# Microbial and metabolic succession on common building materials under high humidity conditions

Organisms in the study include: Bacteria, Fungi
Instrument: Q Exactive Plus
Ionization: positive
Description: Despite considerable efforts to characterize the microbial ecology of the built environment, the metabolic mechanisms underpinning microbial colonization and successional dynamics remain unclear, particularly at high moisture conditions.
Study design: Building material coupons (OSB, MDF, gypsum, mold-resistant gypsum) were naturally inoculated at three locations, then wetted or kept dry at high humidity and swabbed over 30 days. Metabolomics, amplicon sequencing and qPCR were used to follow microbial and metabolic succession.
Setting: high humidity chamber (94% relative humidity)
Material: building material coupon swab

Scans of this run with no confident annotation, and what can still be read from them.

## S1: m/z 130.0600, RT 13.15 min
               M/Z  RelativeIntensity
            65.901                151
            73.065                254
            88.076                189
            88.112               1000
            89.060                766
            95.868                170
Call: No confident formula. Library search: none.

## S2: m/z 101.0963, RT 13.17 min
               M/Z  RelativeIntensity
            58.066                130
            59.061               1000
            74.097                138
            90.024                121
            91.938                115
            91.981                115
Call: Low-mass fragments fit 59.061 C2H7N2+, 58.066 C3H8N+. No confident formula. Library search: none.

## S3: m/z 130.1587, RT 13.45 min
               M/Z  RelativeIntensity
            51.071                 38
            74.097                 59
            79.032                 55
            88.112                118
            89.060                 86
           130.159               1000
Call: The ion is C8H20N+.

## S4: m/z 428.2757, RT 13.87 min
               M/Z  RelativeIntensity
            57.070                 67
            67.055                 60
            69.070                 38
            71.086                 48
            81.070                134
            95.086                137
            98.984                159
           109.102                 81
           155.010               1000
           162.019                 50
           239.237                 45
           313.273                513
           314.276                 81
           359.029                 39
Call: Probably LPA 16:0, C19H39O7P, as [M+NH4]+.
Peaks: 239.237 = C16H31O+; 155.010 = C3H8O5P+; 109.102 = C8H13+; 98.984 = H4O4P+; 95.086 = C7H11+; 81.070 = C6H9+; 71.086 = C5H11+; 67.055 = C5H7+; 57.070 = C4H9+

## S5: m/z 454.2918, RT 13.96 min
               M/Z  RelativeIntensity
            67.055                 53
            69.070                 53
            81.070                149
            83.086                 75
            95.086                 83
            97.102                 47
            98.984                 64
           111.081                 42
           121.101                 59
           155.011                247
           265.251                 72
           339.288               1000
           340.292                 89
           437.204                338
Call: The ion is C21H45NO7P+.

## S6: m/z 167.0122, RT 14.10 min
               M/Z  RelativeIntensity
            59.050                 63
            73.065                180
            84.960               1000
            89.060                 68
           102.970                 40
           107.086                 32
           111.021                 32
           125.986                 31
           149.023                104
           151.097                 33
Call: Likely inorganic or metal-containing ion.

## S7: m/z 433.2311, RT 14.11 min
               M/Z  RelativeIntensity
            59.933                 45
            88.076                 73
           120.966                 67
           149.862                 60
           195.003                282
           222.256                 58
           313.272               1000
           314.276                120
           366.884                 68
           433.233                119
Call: Ion formula probably C19H39NaO7P+. This scan alone may not settle the call.

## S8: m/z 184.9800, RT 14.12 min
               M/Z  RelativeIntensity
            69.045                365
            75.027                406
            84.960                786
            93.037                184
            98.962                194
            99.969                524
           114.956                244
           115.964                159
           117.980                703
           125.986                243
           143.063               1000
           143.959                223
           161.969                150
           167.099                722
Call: Likely inorganic or metal-containing ion.
